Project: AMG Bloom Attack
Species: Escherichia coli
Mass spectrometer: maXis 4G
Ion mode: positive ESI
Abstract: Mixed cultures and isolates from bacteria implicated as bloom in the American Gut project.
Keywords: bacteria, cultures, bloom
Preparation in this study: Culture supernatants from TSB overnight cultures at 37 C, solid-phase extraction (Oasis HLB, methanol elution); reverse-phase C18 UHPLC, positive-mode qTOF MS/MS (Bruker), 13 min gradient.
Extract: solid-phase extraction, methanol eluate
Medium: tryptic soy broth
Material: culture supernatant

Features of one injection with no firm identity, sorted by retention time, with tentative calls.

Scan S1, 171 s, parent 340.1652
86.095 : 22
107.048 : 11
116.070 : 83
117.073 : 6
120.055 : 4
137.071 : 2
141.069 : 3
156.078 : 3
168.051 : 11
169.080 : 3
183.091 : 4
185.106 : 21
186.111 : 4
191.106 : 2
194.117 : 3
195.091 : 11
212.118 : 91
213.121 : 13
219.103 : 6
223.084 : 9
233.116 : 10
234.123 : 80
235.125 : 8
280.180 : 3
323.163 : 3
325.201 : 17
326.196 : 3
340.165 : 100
Likely formula C19H21N3O3 ([M+H]+, ion C19H22N3O3+). This scan alone may not settle the call.
Peak formulas, by exact mass: 86.095 = C5H12N+ | 107.048 = C7H7O+ | 116.070 = C5H10NO2+ | 120.055 = C6H6N3+ | 183.091 = C12H11N2+ (loss of C7H11NO3) | 185.106 = C12H13N2+ (loss of C7H9NO3) | 195.091 = C13H11N2+ (loss of C6H11NO3) | 223.084 = C14H11N2O+ (loss of C5H11NO2) | 233.116 = C14H17O3+ (loss of C5H5N3) | 234.123 = C12H16N3O2+ (loss of C7H6O) | 340.165 = C19H22N3O3+ precursor

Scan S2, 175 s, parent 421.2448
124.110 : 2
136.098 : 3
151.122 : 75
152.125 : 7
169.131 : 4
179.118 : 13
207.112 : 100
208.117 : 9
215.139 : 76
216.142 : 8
Likely formula C21H32N4O5 ([M+H]+, ion C21H33N4O5+). Class: Carboxylic acids and derivatives.
Peak formulas, by exact mass: 151.122 = C9H15N2+ | 169.131 = C9H17N2O+ | 179.118 = C10H15N2O+ | 207.112 = C11H15N2O2+ | 215.139 = C10H19N2O3+

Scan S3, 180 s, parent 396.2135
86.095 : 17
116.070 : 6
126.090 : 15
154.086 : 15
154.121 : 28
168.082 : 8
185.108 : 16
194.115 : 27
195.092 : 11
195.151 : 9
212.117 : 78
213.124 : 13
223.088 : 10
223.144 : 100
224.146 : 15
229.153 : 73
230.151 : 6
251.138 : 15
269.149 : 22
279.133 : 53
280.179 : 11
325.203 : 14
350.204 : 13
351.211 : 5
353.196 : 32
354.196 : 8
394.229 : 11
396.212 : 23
Likely formula C19H29N3O6 ([M+H]+, ion C19H30N3O6+). This scan alone may not settle the call.
Peak formulas, by exact mass: 86.095 = C5H12N+ | 116.070 = C5H10NO2+ | 126.090 = C7H12NO+ | 154.086 = C8H12NO2+ | 154.121 = C9H16NO+ | 194.115 = C11H16NO2+ | 212.117 = C13H14N3+ (loss of C6H16O6) | 229.153 = C11H21N2O3+ (loss of C8H9NO3) | 230.151 = C15H20NO+ (loss of C4H10N2O5) | 251.138 = C13H19N2O3+ (loss of C6H11NO3) | 279.133 = C14H19N2O4+ (loss of C5H11NO2) | 280.179 = C18H22N3+ (loss of CH8O6) | 350.204 = C18H28N3O4+ (loss of CH2O2) | 354.196 = C17H28N3O5+ (loss of C2H2O) | 396.212 = C19H30N3O6+ precursor

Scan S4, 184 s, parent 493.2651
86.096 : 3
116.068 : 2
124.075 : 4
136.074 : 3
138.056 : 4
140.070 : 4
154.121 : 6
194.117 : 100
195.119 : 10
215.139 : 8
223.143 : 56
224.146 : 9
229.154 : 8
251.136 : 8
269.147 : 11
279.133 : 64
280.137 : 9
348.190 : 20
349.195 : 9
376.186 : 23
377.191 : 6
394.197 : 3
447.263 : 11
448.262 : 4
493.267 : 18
Likely formula C24H36N4O7 ([M+H]+, ion C24H37N4O7+).
Peak formulas, by exact mass: 124.075 = C7H10NO+ | 154.121 = C9H16NO+ | 194.117 = C11H16NO2+ | 215.139 = C10H19N2O3+ | 223.143 = C12H19N2O2+ | 251.136 = C13H19N2O3+ | 269.147 = C13H21N2O4+ | 279.133 = C14H19N2O4+ | 493.267 = C24H37N4O7+ precursor

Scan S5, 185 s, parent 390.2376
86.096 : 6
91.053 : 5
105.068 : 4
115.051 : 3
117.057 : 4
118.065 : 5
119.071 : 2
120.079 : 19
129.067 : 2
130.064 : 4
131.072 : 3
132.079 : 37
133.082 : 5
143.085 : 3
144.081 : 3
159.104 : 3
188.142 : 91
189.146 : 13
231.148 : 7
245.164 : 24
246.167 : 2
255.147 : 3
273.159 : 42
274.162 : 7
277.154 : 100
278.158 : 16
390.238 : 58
Tentative composition C21H32N3O4+.
Peak formulas, by exact mass: 86.096 = C5H12N+ | 91.053 = C7H7+ | 105.068 = C8H9+ | 118.065 = C8H8N+ | 120.079 = C8H10N+ | 130.064 = C9H8N+ | 132.079 = C9H10N+ | 188.142 = C13H18N+ | 231.148 = C14H19N2O+ (loss of C7H13NO3) | 245.164 = C15H21N2O+ (loss of C6H11NO3) | 273.159 = C16H21N2O2+ (loss of C5H11NO2) | 390.238 = C21H32N3O4+ precursor

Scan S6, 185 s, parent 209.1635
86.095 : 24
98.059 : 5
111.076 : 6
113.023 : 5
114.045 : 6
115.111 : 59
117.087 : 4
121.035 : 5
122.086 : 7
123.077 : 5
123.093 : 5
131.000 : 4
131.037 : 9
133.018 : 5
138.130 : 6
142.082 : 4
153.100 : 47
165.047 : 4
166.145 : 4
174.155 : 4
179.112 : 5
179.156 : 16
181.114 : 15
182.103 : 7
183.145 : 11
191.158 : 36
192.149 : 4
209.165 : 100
Likely formula C12H20N2O ([M+H]+, ion C12H21N2O+). This scan alone may not settle the call.
Candidates for C12H20N2O [M+H]+, with the chance of each: Cc1cc(N(C)CC(C)C)c(CO)cn1 (0.08) | [4-[butyl(methyl)amino]-6-methyl-3-pyridinyl]methanol, CCCCN(C)c1cc(C)ncc1CO (0.03) | other (0.89)
Peak formulas, by exact mass: 86.095 = C5H12N+ (loss of C7H9NO) | 98.059 = C5H8NO+ (loss of C7H13N) | 115.111 = C7H15O+ (loss of C5H6N2) | 153.100 = C8H13N2O+ (loss of C4H8) | 209.165 = C12H21N2O+ precursor

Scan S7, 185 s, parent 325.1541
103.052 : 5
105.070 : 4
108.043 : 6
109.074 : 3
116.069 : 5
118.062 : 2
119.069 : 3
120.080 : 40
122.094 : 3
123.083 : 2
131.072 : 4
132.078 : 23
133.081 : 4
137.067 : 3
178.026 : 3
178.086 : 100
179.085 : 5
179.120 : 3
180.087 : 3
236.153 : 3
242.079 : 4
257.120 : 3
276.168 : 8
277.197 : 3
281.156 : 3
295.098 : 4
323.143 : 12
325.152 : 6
Likely formula C19H20N2O3 ([M+H]+, ion C19H21N2O3+).
Candidates for C19H20N2O3 [M+H]+, with the chance of each: NC(Cc1ccccc1)C(=O)N1Cc2ccccc2CC1C(=O)O (0.48) | O=C(O)C(Cc1ccccc1)NC(=O)C1Cc2ccccc2CN1 (0.14) | other (0.38)
Peak formulas, by exact mass: 103.052 = C8H7+ | 108.043 = C6H6NO+ | 116.069 = C5H10NO2+ | 120.080 = C8H10N+ | 132.078 = C9H10N+ (loss of C10H11NO3) | 178.086 = C10H12NO2+ (loss of C9H9NO) | 179.085 = C14H11+ (loss of C5H10N2O3) | 242.079 = C14H12NO3+ (loss of C5H9N) | 325.152 = C19H21N2O3+ precursor

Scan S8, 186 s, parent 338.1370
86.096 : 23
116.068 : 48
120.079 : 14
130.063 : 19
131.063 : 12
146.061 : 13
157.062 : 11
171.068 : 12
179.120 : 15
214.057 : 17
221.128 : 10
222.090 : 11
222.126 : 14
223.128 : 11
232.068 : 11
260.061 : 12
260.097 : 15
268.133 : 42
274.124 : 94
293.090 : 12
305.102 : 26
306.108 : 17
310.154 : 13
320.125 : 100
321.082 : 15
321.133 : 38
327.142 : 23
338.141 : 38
Tentative composition C20H20NO4+. This scan alone may not settle the call.
Peak formulas, by exact mass: 86.096 = C5H12N+ | 116.068 = C5H10NO2+ | 120.079 = C8H10N+ | 130.063 = C9H8N+ | 157.062 = C11H9O+ (loss of C9H11NO3) | 221.128 = C17H17+ (loss of C3H3NO4) | 222.090 = C15H12NO+ (loss of C5H8O3) | 222.126 = C16H16N+ (loss of C4H4O4) | 268.133 = C17H18NO2+ (loss of C3H2O2) | 306.108 = C19H16NO3+ (loss of CH4O) | 320.125 = C20H18NO3+ (loss of H2O)

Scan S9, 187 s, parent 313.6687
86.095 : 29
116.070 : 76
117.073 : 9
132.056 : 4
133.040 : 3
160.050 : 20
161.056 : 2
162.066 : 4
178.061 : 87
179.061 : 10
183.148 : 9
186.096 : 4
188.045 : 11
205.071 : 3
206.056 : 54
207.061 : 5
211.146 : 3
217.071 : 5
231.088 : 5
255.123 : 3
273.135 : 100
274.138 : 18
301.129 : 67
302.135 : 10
By mass alone: 86.095 C5H12N+.

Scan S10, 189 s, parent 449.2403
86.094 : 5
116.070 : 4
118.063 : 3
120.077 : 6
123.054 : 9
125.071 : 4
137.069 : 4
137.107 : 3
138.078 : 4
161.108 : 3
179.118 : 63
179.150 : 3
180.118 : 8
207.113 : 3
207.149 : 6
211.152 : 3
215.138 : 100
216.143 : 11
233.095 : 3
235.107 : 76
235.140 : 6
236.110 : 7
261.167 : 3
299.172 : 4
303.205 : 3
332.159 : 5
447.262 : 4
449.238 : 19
Likely formula C22H32N4O6 ([M+H]+, ion C22H33N4O6+).
Peak formulas, by exact mass: 86.094 = C5H12N+ | 123.054 = C6H7N2O+ | 179.118 = C10H15N2O+ | 207.149 = C12H19N2O+ | 215.138 = C10H19N2O3+ | 235.107 = C12H15N2O3+ | 332.159 = C17H22N3O4+ (loss of C5H11NO2) | 449.238 = C22H33N4O6+ precursor

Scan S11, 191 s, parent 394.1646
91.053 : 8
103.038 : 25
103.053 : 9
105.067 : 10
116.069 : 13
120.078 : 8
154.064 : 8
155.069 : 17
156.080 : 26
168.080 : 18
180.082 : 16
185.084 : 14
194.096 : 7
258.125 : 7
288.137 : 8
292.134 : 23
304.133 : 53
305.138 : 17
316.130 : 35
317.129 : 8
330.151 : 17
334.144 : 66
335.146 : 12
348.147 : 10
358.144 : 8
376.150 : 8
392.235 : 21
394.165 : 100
Tentative composition C23H24NO5+.
Peak formulas, by exact mass: 91.053 = C7H7+ | 103.038 = C4H7O3+ | 103.053 = C8H7+ | 116.069 = C5H10NO2+ | 120.078 = C8H10N+ | 154.064 = C11H8N+ | 155.069 = C8H11O3+ | 156.080 = C11H10N+ | 168.080 = C12H10N+ | 194.096 = C14H12N+ | 258.125 = C19H16N+ (loss of C4H8O5) | 288.137 = C20H18NO+ (loss of C3H6O4) | 292.134 = C19H18NO2+ (loss of C4H6O3) | 304.133 = C20H18NO2+ (loss of C3H6O3) | 316.130 = C21H18NO2+ (loss of C2H6O3) | 334.144 = C21H20NO3+ (loss of C2H4O2) | 358.144 = C23H20NO3+ (loss of 2 H2O) | 376.150 = C23H22NO4+ (loss of H2O) | 394.165 = C23H24NO5+ precursor

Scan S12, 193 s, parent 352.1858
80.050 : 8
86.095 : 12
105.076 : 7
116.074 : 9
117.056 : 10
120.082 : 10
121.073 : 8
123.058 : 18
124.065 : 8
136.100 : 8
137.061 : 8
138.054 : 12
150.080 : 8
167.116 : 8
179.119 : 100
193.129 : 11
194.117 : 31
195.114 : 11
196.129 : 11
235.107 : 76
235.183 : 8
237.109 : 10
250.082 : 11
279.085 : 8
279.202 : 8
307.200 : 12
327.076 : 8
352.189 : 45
By mass alone: 86.095 C5H12N+, 80.050 C5H6N+.

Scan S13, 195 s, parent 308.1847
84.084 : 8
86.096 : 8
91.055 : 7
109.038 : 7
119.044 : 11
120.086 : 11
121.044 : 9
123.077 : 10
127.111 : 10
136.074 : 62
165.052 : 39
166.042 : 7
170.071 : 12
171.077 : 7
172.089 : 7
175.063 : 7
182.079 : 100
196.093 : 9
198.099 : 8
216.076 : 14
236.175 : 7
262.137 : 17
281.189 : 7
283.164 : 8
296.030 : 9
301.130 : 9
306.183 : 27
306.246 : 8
[M+H]+ of C17H25NO4; probably Tyr-C8:0, CCCCCCCC(=O)NC(Cc1ccc(O)cc1)C(=O)O or a near isomer.
Candidates for C17H25NO4 [M+H]+, with the chance of each: Tyr-C8:0, CCCCCCCC(=O)NC(Cc1ccc(O)cc1)C(=O)O (0.42) | CCC(C)CCCC(=O)NC(Cc1ccc(O)cc1)C(=O)O (in silico) (0.05) | other (0.53)
Peak formulas, by exact mass: 86.096 = C5H12N+ | 91.055 = C7H7+ | 127.111 = C8H15O+ (loss of C9H11NO3) | 136.074 = C8H10NO+ (loss of C9H16O3) | 165.052 = C9H9O3+ (loss of C8H17NO) | 182.079 = C9H12NO3+ (loss of C8H14O) | 196.093 = C10H14NO3+ (loss of C7H12O)

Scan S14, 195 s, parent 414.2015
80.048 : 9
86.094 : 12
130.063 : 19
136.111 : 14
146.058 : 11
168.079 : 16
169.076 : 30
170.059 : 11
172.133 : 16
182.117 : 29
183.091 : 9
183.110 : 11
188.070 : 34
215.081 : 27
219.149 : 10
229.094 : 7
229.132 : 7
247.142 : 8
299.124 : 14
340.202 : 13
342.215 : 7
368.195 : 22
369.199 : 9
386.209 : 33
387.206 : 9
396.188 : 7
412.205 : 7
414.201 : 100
Tentative composition C22H28N3O5+. This scan alone may not settle the call.
Peak formulas, by exact mass: 80.048 = C5H6N+ | 130.063 = C9H8N+ | 136.111 = C9H14N+ | 146.058 = C9H8NO+ | 168.079 = C12H10N+ | 169.076 = C11H9N2+ | 170.059 = C11H8NO+ | 172.133 = C9H18NO2+ | 182.117 = C10H16NO2+ | 183.091 = C12H11N2+ | 183.110 = C9H15N2O2+ | 188.070 = C11H10NO2+ | 215.081 = C12H11N2O2+ (loss of C10H17NO3) | 219.149 = C13H19N2O+ (loss of C9H9NO4) | 229.094 = C13H13N2O2+ (loss of C9H15NO3) | 229.132 = C14H17N2O+ (loss of C8H11NO4) | 247.142 = C14H19N2O2+ (loss of C8H9NO3) | 299.124 = C18H19O4+ (loss of C4H9N3O) | 340.202 = C20H26N3O2+ (loss of C2H2O3) | 342.215 = C20H28N3O2+ (loss of C2O3) | 368.195 = C21H26N3O3+ (loss of CH2O2) | 396.188 = C22H26N3O4+ (loss of H2O) | 414.201 = C22H28N3O5+ precursor

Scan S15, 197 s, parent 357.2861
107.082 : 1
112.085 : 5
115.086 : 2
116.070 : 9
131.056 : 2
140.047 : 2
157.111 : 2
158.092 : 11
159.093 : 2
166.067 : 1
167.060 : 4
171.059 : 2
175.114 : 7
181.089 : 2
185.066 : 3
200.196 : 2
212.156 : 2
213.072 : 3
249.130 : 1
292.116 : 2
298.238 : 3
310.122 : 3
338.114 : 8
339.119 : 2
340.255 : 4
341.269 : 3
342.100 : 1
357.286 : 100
Tentatively Arg-C12:0, CCCCCCCCCCCC(=O)NC(CCCNC(=N)N)C(=O)O or a related isomer (C18H36N4O3, [M+H]+).

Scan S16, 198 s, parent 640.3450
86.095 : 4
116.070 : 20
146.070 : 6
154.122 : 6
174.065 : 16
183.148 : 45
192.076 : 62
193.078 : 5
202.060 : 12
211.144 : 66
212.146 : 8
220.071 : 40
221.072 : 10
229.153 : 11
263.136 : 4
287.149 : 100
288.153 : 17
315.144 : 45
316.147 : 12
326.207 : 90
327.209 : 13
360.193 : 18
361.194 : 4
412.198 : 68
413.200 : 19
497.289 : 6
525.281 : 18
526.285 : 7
Likely formula C32H45N7O7 ([M+H]+, ion C32H46N7O7+). Class: Carboxylic acids and derivatives.
Peak formulas, by exact mass: 116.070 = C5H10NO2+ | 146.070 = C8H8N3+ | 154.122 = C9H16NO+ | 174.065 = C9H8N3O+ | 183.148 = C10H19N2O+ | 192.076 = C9H10N3O2+ | 202.060 = C10H8N3O2+ | 211.144 = C11H19N2O2+ | 220.071 = C10H10N3O3+ | 229.153 = C11H21N2O3+ | 263.136 = C14H19N2O3+ | 412.198 = C21H26N5O4+

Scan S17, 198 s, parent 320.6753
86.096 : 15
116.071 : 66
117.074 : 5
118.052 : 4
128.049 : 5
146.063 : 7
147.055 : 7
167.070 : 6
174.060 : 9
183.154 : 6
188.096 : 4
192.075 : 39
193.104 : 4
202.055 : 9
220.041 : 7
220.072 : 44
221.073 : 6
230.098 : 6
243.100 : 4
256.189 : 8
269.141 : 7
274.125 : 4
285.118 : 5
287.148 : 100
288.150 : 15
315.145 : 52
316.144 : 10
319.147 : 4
By mass alone: 116.071 C5H10NO2+, 86.096 C5H12N+.

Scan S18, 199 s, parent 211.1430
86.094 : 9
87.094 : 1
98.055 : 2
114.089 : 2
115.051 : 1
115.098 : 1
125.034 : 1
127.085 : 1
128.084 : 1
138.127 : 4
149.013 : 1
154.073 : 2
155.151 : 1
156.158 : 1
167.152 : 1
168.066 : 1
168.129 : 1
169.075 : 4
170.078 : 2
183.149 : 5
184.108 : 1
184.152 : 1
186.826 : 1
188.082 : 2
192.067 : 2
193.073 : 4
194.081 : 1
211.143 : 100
Tentatively Cyclo(proline-leucine), CC(C)CC1NC(=O)C2CCCN2C1=O or a related isomer (C11H18N2O2, [M+H]+). Class: Carboxylic acids and derivatives.
Candidates for C11H18N2O2 [M+H]+, with the chance of each: Cyclo(proline-leucine), CC(C)CC1NC(=O)C2CCCN2C1=O (0.58) | CCCCC1NC(=O)C2CCCN2C1=O (0.04) | other (0.38)
Peak formulas, by exact mass: 86.094 = C5H12N+ (loss of C6H7NO2) | 114.089 = C6H12NO+ (loss of C5H7NO) | 115.051 = C4H7N2O2+ (loss of C7H12) | 125.034 = C5H5N2O2+ (loss of C6H14) | 127.085 = C6H11N2O+ (loss of C5H8O) | 138.127 = C9H16N+ (loss of C2H3NO2) | 167.152 = C10H19N2+ (loss of CO2) | 183.149 = C10H19N2O+ (loss of CO) | 211.143 = C11H19N2O2+ precursor

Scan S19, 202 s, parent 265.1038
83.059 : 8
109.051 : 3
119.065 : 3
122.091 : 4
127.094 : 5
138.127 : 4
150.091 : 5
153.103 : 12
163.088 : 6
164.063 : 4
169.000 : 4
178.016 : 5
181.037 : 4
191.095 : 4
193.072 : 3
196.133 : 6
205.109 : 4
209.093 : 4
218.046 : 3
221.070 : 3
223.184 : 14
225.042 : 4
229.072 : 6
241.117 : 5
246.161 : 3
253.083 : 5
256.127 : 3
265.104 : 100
Tentative composition C12H18NaO5+. Another ion of the same compound would help confirm this.
